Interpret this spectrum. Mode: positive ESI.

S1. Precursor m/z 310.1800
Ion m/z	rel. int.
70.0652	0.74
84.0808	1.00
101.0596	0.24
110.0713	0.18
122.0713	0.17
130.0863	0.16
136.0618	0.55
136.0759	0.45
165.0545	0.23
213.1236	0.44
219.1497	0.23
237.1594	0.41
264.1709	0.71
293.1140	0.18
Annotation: Fragments with one fitting formula: 136.0759 C8H10NO+, 136.0618 C5H6N5+, 130.0863 C6H12NO2+, 122.0713 C6H8N3+, 110.0713 C5H8N3+, 101.0596 C5H9O2+, 84.0808 C5H10N+, 70.0652 C4H8N+. Formula: undetermined. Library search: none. Retention time: 0.5 min.

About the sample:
Sample origin: Mus musculus
Mass spectrometer: Q Exactive
Extract: methanol-water (1:1)
Strain: C57BL/6N
Treatment: BBS (control)
Method: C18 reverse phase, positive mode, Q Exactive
Sleep: sleep deprivation
Latitude and longitude as deposited: 42.06 N, 87.67 W
Time: surgery
Material: stool
Title: ONR Primary - Stool
MassIVE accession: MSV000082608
